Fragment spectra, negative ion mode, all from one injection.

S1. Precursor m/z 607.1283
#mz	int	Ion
300.026	999	C15H8O7-•
301.033	605	C15H9O7-
302.037	48
463.086	630	C21H19O12-
464.090	87
505.097	528	C23H21O13-
506.100	81
545.128	144	C26H25O13- loss of CH2O3
607.126	286	C27H27O16- (precursor)
Annotation: Tentatively CC(O)(CC(=O)O)CC(=O)OCC1OC(Oc2c(-c3ccc(O)c(O)c3)oc3cc(O)cc(O)c3c2=O)C(O)C(O)C1O or a related isomer (C27H28O16, [M-H]-). Class: Flavonoids. tR 189 s. Collision energy 30.
Possible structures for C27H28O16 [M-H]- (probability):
CC(O)(CC(=O)O)CC(=O)OCC1OC(Oc2c(-c3ccc(O)c(O)c3)oc3cc(O)cc(O)c3c2=O)C(O)C(O)C1O: 55%
none of these: 45%

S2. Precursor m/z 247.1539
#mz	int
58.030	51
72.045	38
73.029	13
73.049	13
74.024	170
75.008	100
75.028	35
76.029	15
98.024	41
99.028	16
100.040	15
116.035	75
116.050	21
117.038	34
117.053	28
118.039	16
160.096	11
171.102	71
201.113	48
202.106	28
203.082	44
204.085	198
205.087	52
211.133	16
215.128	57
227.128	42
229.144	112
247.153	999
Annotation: Ion C12H23O5-, likely [M-H]- of C12H24O5; structure open. tR 178 s. Collision energy 30.

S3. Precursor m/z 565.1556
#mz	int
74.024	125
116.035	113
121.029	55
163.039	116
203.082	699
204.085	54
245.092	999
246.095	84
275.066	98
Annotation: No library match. Candidate ion formulas, none certain: C27H25N4O10- (92% of fragment height). By mass alone: 116.035 C4H6NO3-, 74.024 C2H4NO2-. tR 178 s. Collision energy 30.

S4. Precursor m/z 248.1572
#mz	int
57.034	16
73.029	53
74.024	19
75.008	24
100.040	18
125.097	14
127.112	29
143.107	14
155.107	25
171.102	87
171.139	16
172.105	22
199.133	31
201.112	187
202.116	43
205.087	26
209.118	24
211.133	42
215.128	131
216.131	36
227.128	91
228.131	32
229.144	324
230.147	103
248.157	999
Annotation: Ion C12H23O5-, likely [M-H]- of C12H24O5; structure open. What was isolated is the M+1 isotope of that ion. tR 180 s. Collision energy 30.

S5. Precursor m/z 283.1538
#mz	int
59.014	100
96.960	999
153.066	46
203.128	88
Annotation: Ion formula C15H23O5-; adduct and structure open. This scan alone may not settle the call. tR 184 s. Collision energy 30.

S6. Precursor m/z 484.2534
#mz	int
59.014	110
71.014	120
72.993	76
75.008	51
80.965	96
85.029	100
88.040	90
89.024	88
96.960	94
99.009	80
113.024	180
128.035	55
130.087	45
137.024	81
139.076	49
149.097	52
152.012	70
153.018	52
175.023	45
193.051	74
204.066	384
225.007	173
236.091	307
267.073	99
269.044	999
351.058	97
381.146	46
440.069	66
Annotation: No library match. Formula: undetermined. By mass alone: 149.097 C10H13O-, 128.035 C5H6NO3-, 99.009 C4H3O3-, 89.024 C3H5O3-, 88.040 C3H6NO2-, 85.029 C4H5O2-, 75.008 C2H3O3-, 72.993 C2HO3-, 71.014 C3H3O2-, 59.014 C2H3O2-. tR 180 s. Collision energy 30.

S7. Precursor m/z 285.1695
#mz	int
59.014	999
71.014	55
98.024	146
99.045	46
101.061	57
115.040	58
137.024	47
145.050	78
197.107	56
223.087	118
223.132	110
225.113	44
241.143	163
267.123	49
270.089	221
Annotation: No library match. Candidate ion formulas, none certain: C15H25O5- (53% of fragment height). The first would be C15H26O5 as [M-H]-. If C15H25O5-: main product ions: 241.143 C13H21O4-, 225.113 C12H17O4-, 223.132 C13H19O3-, 145.050 C6H9O4-, 137.024 C7H5O3-, 115.040 C5H7O3-, 101.061 C5H9O2-, 99.045 C5H7O2-, 71.014 C3H3O2-, 59.014 C2H3O2-. tR 181 s. Collision energy 30.

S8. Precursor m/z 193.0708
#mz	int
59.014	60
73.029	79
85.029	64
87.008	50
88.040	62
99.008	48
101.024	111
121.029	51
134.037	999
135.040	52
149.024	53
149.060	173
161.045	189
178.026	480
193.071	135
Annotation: Ion C7H13O6-, likely [M-H]- of C7H14O6; structure open. Some main peaks are unassigned, so the spectrum may be mixed. The spectrum may be mixed. tR 179 s. Collision energy 30.

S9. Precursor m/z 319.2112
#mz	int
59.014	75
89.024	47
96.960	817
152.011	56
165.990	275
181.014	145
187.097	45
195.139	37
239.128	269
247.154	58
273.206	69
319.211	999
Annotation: Tentative composition C16H31O6-. The spectrum may be mixed. tR 192 s. Collision energy 30.

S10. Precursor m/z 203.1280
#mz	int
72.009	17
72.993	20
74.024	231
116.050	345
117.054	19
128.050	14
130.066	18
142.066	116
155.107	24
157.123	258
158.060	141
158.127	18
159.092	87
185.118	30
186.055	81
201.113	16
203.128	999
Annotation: Ion formula C10H19O4-; adduct and structure open. The spectrum may be mixed. tR 184 s. Collision energy 30.

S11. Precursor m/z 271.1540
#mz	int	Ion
57.034	30	C3H5O-
58.006	20
59.014	255	C2H3O2-
71.014	130	C3H3O2-
71.050	24	C4H7O-
83.050	19	C5H7O-
85.029	26	C4H5O2-
87.045	16	C4H7O2-
97.065	41	C6H9O-
99.081	22	C6H11O-
109.066	31	C7H9O-
111.045	107	C6H7O2-
111.081	180	C7H11O-
113.060	37	C6H9O2-
115.040	61	C5H7O3-
121.065	32	C8H9O-
127.076	71	C7H11O2-
137.060	25	C8H9O2-
139.076	100	C8H11O2-
141.055	39	C7H9O3-
143.071	17	C7H11O3-
155.071	274	C8H11O3-
173.081	47	C8H13O4- loss of C6H10O
181.123	24	C11H17O2- loss of C3H6O3
191.143	34	C13H19O- loss of CH4O4
235.133	52	C14H19O3- loss of 2 H2O
253.143	95	C14H21O4- loss of H2O
271.154	999	C14H23O5- (precursor)
Annotation: A weak lead: FA 14:2;O3, C14H24O5, [M-H]-. tR 188 s. Collision energy 30.

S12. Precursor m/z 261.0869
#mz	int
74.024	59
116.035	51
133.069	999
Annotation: Tentative composition C13H13N2O4-. The call may need more than this one scan. Some main peaks are unassigned, so the spectrum may be mixed. tR 178 s. Collision energy 30.

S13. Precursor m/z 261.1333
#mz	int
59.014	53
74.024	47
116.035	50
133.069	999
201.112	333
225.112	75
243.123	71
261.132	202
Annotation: Ion formula C12H21O6-; adduct and structure open. Some main peaks are unassigned, so the spectrum may be mixed. tR 182 s. Collision energy 30.

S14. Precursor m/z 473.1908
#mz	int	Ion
88.040	340	C3H6NO2-
131.046	41	C4H7N2O3-
147.045	44	C9H7O2-
236.092	999	C12H14NO4-
237.095	90
Annotation: Tentative composition C24H29N2O8-. tR 178 s. Collision energy 30.

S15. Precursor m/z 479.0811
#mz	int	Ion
59.014	55	C2H3O2-
71.014	54	C3H3O2-
72.993	57	C2HO3-
75.009	69	C2H3O3-
85.029	74	C4H5O2-
89.024	46	C3H5O3-
99.008	71	C4H3O3-
113.024	242	C5H5O3-
145.029	117	C9H5O2-
163.040	71	C9H7O3-
193.033	54
269.044	261	C15H9O5-
285.039	999	C15H9O6-
286.043	134
299.055	59	C16H11O6-
351.055	111
435.071	141
Annotation: Tentative composition C21H19O13-. tR 187 s. Collision energy 30.

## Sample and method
Organism or sample type: Medicago sativa (alfalfa silage)
MS platform: Thermo Orbitrap Exploris 120
Method: negative mode
Treatment: no inoculation (water spray control)
Material: alfalfa silage
Sample: chromatography: Reversed phase; Phenomenex Kinetex HILIC (50 x 2.1 mm, 2.6 μm); sample source: CK Silage; factor: No inoculation
Study: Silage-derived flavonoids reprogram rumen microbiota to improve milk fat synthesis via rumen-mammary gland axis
